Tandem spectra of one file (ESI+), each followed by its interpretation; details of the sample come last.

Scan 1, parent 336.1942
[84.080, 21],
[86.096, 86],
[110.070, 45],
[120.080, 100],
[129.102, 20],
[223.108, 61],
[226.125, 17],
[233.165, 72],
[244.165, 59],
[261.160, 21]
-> Tentatively Leu-Phe-Gly, CC(C)CC(N)C(=O)NC(Cc1ccccc1)C(=O)NCC(=O)O or a related isomer (C17H25N3O4, [M+H]+). A better scan would help confirm this. Estimated probability 0.51. Eluted at 117 s.
Chance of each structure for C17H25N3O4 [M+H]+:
- Leu-Phe-Gly, CC(C)CC(N)C(=O)NC(Cc1ccccc1)C(=O)NCC(=O)O, p=31%
- Ile-Phe-Gly, CCC(C)C(N)C(=O)NC(Cc1ccccc1)C(=O)NCC(=O)O, p=5%
- not listed, p=64%

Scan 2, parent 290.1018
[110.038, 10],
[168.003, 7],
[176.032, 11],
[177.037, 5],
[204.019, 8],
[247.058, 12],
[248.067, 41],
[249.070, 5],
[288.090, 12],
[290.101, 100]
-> Losses from the precursor: C6H12O6 to 110.038. Eluted at 195 s.

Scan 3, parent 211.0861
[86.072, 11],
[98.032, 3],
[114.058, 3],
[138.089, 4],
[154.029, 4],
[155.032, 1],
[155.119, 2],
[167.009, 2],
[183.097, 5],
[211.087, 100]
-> The ion is C13H11N2O+. A better scan would help confirm this. Eluted at 198 s.

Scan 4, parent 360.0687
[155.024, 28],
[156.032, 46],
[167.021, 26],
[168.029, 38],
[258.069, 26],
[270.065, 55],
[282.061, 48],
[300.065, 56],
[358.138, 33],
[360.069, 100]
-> Formula candidates: C13H18N3O5S2+ (86% of fragment height). Eluted at 191 s.

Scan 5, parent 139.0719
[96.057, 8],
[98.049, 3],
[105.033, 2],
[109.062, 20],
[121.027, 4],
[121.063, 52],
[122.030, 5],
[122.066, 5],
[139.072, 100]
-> Formula candidates: C6H12NaO2+ (60% of fragment height). Eluted at 232 s.

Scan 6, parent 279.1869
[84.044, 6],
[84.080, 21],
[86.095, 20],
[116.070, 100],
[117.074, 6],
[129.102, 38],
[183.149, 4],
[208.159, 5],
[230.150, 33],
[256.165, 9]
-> Fragments with one fitting formula: 116.070 C5H10NO2+, 86.095 C5H12N+, 84.080 C5H10N+. Eluted at 116 s.

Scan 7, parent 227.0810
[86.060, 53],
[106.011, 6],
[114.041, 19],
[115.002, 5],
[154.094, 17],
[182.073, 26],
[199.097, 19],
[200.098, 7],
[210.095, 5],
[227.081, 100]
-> Losses from the precursor: C2H8NO4P to 86.060. Fragments with one fitting formula: 86.060 C4H8NO+. Eluted at 171 s.

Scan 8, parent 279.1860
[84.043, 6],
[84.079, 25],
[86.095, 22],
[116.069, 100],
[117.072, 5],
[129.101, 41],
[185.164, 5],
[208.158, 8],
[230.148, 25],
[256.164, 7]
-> Fragments with one fitting formula: 116.069 C5H10NO2+, 86.095 C5H12N+, 84.079 C5H10N+. Eluted at 115 s.

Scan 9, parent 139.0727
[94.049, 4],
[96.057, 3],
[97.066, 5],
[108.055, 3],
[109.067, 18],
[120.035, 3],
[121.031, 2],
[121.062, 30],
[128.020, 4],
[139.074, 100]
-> Losses from the precursor: H2O to 121.062. Eluted at 234 s.

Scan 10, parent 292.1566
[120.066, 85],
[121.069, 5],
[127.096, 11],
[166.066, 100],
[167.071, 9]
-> Formula candidates: C13H26NO4S+ (71% of fragment height). Eluted at 229 s.

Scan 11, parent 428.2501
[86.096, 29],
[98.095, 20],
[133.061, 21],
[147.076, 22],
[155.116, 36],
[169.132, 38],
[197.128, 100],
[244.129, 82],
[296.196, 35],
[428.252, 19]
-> Likely formula C19H33N5O6 ([M+H]+, ion C19H34N5O6+). Estimated probability 0.80. Eluted at 118 s.

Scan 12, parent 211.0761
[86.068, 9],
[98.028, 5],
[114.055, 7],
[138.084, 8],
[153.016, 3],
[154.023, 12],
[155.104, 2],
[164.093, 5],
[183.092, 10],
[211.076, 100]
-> No annotation. Eluted at 190 s.

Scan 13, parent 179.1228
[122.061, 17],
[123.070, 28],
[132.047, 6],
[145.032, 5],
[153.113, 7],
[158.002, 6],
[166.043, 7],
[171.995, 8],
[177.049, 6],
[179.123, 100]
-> Not annotated. Eluted at 218 s.

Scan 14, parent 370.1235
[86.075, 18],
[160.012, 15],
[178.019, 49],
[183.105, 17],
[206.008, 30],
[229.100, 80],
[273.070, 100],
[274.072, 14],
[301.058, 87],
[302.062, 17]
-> Formula candidates: C16H21FN3O4S+ (95% of fragment height). If right, neutral C16H20FN3O4S, [M+H]+. Eluted at 205 s.

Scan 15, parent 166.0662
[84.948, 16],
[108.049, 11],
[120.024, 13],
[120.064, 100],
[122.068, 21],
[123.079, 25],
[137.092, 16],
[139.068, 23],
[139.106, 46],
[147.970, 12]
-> Losses from the precursor: C2H6O to 120.024. Eluted at 228 s.

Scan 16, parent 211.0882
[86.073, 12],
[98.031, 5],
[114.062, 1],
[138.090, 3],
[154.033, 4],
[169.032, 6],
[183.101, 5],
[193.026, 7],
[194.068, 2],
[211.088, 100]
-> Ion formula probably C13H11N2O+. A better scan would help confirm this. Eluted at 200 s.

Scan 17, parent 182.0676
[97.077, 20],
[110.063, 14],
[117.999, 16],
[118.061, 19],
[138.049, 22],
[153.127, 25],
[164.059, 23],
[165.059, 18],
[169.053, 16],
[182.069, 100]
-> Not annotated. Eluted at 238 s.

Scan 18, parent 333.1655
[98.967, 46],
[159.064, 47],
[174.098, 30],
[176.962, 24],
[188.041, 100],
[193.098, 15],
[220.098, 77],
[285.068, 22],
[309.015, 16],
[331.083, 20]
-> Ion formula probably C17H26NaO5+. This ion alone may not settle the call. Some main peaks are unassigned, so the spectrum may be mixed. Eluted at 222 s.

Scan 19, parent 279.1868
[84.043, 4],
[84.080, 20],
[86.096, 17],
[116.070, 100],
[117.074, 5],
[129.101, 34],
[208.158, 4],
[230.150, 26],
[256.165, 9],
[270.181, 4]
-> Fragments with one fitting formula: 116.070 C5H10NO2+, 86.096 C5H12N+, 84.080 C5H10N+. Eluted at 116 s.

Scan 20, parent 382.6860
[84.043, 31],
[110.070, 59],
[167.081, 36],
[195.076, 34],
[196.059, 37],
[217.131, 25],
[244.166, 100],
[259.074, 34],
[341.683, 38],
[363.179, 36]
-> Unknown. Eluted at 118 s.

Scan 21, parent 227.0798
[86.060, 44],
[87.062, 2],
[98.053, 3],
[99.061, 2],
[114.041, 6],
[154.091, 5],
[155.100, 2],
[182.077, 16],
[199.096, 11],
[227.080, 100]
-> Losses from the precursor: C2H8NO4P to 86.060. Fragments with one fitting formula: 86.060 C4H8NO+. Eluted at 169 s.

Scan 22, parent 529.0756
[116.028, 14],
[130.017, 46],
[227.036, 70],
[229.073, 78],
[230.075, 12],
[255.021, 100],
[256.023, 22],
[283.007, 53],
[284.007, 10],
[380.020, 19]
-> Formula candidates: C20H21N2O13S+ (95% of fragment height). Eluted at 182 s.

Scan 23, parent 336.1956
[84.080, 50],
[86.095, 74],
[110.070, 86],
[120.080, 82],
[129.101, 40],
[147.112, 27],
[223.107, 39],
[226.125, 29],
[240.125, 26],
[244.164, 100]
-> Tentatively Leu-Phe-Gly, CC(C)CC(N)C(=O)NC(Cc1ccccc1)C(=O)NCC(=O)O or a related isomer (C17H25N3O4, [M+H]+). Class: Polypeptides. A better scan would help confirm this. Estimated probability 0.51. Eluted at 114 s.
Chance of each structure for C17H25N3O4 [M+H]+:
- Leu-Phe-Gly, CC(C)CC(N)C(=O)NC(Cc1ccccc1)C(=O)NCC(=O)O, p=31%
- Ile-Phe-Gly, CCC(C)C(N)C(=O)NC(Cc1ccccc1)C(=O)NCC(=O)O, p=5%
- not listed, p=64%

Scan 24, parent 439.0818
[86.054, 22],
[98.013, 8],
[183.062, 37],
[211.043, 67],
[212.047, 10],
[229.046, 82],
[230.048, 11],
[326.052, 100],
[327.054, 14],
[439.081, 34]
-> Formula candidates: C18H19N2O9S+ (94% of fragment height). Eluted at 151 s.

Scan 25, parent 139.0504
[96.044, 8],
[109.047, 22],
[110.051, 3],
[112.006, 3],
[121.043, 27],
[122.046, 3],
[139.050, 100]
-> Likely formula C6H6N2O2 ([M+H]+, ion C6H7N2O2+). Eluted at 202 s.

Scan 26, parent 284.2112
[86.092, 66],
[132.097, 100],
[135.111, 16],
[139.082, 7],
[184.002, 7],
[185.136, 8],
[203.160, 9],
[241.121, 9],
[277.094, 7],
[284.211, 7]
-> Fragments with one fitting formula: 135.111 C5H15N2O2+. Eluted at 244 s.

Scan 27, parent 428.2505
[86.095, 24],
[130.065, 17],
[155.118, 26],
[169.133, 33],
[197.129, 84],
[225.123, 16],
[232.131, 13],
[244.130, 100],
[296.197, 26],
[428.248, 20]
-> Likely formula C19H33N5O6 ([M+H]+, ion C19H34N5O6+). Estimated probability 0.80. Eluted at 117 s.

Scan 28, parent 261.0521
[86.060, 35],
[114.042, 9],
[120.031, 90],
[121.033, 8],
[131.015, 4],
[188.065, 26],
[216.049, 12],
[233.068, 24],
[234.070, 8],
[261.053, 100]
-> Losses from the precursor: C2H8NO4P to 120.031. Fragments with one fitting formula: 86.060 C4H8NO+. Eluted at 171 s.

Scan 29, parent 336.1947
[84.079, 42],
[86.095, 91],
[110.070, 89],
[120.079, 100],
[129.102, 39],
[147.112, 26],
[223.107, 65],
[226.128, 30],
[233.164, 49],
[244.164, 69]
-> Tentatively Leu-Phe-Gly, CC(C)CC(N)C(=O)NC(Cc1ccccc1)C(=O)NCC(=O)O or a related isomer (C17H25N3O4, [M+H]+). Class: Polypeptides. A better scan would help confirm this. Estimated probability 0.52. Eluted at 115 s.
Chance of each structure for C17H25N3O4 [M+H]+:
- Leu-Phe-Gly, CC(C)CC(N)C(=O)NC(Cc1ccccc1)C(=O)NCC(=O)O, p=34%
- Ile-Phe-Gly, CCC(C)C(N)C(=O)NC(Cc1ccccc1)C(=O)NCC(=O)O, p=6%
- not listed, p=60%

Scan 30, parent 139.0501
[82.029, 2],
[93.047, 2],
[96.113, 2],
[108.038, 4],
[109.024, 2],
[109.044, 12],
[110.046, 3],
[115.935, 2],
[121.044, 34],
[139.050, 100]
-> Likely formula C6H6N2O2 ([M+H]+, ion C6H7N2O2+). Eluted at 201 s.

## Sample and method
Species: Escherichia coli
Instrument: maXis 4G
Preparation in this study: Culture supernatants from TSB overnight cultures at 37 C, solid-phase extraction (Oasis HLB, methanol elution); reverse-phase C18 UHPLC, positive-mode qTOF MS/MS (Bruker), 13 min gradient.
Extract: solid-phase extraction, methanol eluate
Medium: tryptic soy broth
Material: culture supernatant
Data set: AMG Bloom Attack
